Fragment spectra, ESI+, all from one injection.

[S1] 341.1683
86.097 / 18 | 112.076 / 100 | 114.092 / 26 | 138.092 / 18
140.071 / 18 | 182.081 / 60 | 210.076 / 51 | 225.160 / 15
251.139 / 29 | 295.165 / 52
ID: By mass alone: 138.092 C8H12NO+, 114.092 C6H12NO+, 112.076 C6H10NO+, 86.097 C5H12N+. Often a marker: 86.097 (leucine or isoleucine immonium); isomers are possible. RT = 4.1 min

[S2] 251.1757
87.045 / 11 C4H7O2+ (C10H16N2 lost) | 95.061 / 1 | 105.070 / 1 | 138.128 / 1
165.139 / 42 C10H17N2+ (C4H6O2 lost) | 177.091 / 2 C11H13O2+ (C3H10N2 lost) | 205.086 / 1 | 233.080 / 1
233.156 / 2 | 251.176 / 100 precursor
ID: Tentative composition C14H23N2O2+. A better scan would help confirm this. (p = 0.76). RT = 4.2 min

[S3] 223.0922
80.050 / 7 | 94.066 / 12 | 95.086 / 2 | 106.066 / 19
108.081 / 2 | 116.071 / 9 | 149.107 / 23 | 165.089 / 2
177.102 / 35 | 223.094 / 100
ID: By mass alone: 116.071 C5H10NO2+, 106.066 C7H8N+, 95.086 C7H11+, 94.066 C6H8N+, 80.050 C5H6N+. RT = 4.2 min

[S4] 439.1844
84.081 / 26 C5H10N+ | 86.097 / 19 C5H12N+ | 116.071 / 12 C5H10NO2+ | 201.055 / 85 C12H9O3+
256.061 / 66 C14H10NO4+ (C10H17NO2 lost) | 291.065 / 13 C18H11O4+ (C6H16N2O2 lost) | 298.108 / 22 C17H16NO4+ (C7H11NO2 lost) | 323.091 / 56 C19H15O5+ (C5H12N2O lost)
422.160 / 46 C24H24NO6+ (NH3 lost) | 439.185 / 100 precursor
ID: C24H27N2O6+; most likely C24H26N2O6 as [M+H]+. No structure assigned. (p = 0.81). RT = 4.2 min

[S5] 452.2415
84.081 / 5 C5H10N+ | 86.097 / 26 C5H12N+ | 100.076 / 43 C5H10NO+ | 116.071 / 7 C5H10NO2+
146.081 / 100 C6H12NO3+ | 213.160 / 5 C11H21N2O2+ | 241.155 / 7 C12H21N2O3+ | 259.166 / 61 C12H23N2O4+ (C10H11NO3 lost)
287.161 / 7 C13H23N2O5+ (C9H11NO2 lost) | 305.150 / 7 C16H21N2O4+ (C6H13NO3 lost)
ID: C22H34N3O7+; most likely C22H33N3O7 as [M+H]+. No structure assigned. Class: Carboxylic acids and derivatives. (p = 0.89). RT = 4.2 min

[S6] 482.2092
84.081 / 7 C5H10N+ | 86.097 / 16 C5H12N+ | 110.072 / 17 C5H8N3+ | 116.071 / 9 C5H10NO2+
156.077 / 15 C6H10N3O2+ | 213.123 / 15 C10H17N2O3+ | 268.079 / 10 | 369.128 / 19 C14H22N2NaO8+ (C6H11NO lost)
381.164 / 32 C16H26N2NaO7+ (C4H7NO2 lost) | 482.210 / 100 precursor
ID: Tentative composition C20H33N3NaO9+. (p = 0.57). RT = 4.1 min

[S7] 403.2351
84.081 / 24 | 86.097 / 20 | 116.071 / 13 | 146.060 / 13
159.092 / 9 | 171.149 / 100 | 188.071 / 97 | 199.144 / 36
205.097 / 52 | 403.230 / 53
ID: By mass alone: 159.092 C10H11N2+, 116.071 C5H10NO2+, 86.097 C5H12N+, 84.081 C5H10N+. Often a marker: 86.097 (leucine or isoleucine immonium), 84.081 (lysine or pipecolate immonium); isomers are possible. RT = 4.1 min

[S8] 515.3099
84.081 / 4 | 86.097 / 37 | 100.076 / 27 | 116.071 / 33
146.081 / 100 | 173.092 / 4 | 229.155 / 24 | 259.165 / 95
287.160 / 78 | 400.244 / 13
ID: By mass alone: 146.081 C6H12NO3+, 116.071 C5H10NO2+, 100.076 C5H10NO+, 86.097 C5H12N+. Often a marker: 86.097 (leucine or isoleucine immonium); isomers are possible. RT = 4.1 min

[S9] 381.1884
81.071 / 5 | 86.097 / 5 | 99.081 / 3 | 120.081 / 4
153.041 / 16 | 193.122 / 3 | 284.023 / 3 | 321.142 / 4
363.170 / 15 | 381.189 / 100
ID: By mass alone: 120.081 C8H10N+, 99.081 C6H11O+, 86.097 C5H12N+, 81.071 C6H9+. Often a marker: 120.081 (phenylalanine immonium), 86.097 (leucine or isoleucine immonium); isomers are possible. RT = 4.2 min

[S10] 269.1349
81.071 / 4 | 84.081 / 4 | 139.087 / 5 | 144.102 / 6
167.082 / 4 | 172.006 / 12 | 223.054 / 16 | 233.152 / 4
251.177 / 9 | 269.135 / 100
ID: By mass alone: 81.071 C6H9+. RT = 4.1 min

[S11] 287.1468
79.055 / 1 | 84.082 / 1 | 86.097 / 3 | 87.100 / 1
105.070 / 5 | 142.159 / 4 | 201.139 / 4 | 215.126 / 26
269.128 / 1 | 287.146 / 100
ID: By mass alone: 105.070 C8H9+, 86.097 C5H12N+. RT = 4.2 min

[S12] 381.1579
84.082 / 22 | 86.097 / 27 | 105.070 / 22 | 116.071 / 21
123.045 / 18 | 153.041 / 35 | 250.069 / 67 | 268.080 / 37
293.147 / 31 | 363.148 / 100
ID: Precursor loses H2O to 363.148. By mass alone: 123.045 C7H7O2+, 116.071 C5H10NO2+, 105.070 C8H9+, 86.097 C5H12N+, 84.082 C5H10N+. Often a marker: 86.097 (leucine or isoleucine immonium), 84.082 (lysine or pipecolate immonium); isomers are possible. RT = 4.1 min

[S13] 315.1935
84.081 / 8 C5H10N+ | 105.070 / 4 C8H9+ | 112.076 / 29 C6H10NO+ | 140.071 / 62 C7H10NO2+ (C8H17NO3 lost)
142.086 / 3 C7H12NO2+ (C8H15NO3 lost) | 156.102 / 16 C8H14NO2+ (C7H13NO3 lost) | 269.188 / 4 | 271.165 / 49 C13H23N2O4+ (C2H4O lost)
297.183 / 3 C15H25N2O4+ (H2O lost) | 315.193 / 100 precursor
ID: C15H27N2O5+; most likely C15H26N2O5 as [M+H]+. No structure assigned. (p = 0.75). RT = 4.2 min

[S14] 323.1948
84.081 / 16 C5H10N+ | 86.097 / 28 C5H12N+ | 96.045 / 15 C5H6NO+ | 137.046 / 14
198.149 / 13 C11H20NO2+ (C4H8NNaO2 lost) | 210.113 / 15 C11H16NO3+ (C4H12NNaO lost) | 226.105 / 21 C9H17NNaO4+ (C6H11N lost) | 260.163 / 27 C14H23NNaO2+ (CH5NO2 lost)
305.184 / 39 C15H26N2NaO3+ (H2O lost) | 323.196 / 100 precursor
ID: Tentative composition C15H28N2NaO4+. The call may need more than this one scan. (p = 0.69). RT = 4.1 min

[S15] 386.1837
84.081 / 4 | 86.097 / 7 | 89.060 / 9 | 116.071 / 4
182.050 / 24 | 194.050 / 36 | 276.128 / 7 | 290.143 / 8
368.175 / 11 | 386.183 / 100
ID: Candidate ion formulas, none certain: C18H29ClN3O4+ (score 0.24, explains 97%). Precursor loses H2O to 368.175. By mass alone: 116.071 C5H10NO2+, 89.060 C4H9O2+, 86.097 C5H12N+, 84.081 C5H10N+. Often a marker: 89.060 (polyethylene glycol unit), 86.097 (leucine or isoleucine immonium); isomers are possible. RT = 4.2 min

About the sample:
Organism: Mus musculus
MS platform: Q Exactive
Study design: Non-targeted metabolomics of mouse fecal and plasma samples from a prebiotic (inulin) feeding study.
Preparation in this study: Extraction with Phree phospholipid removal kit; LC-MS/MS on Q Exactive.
Material: feces
Treatment: inulin prebiotic
Extract: Phree phospholipid removal kit
Study: Plasma and Fecal Samples
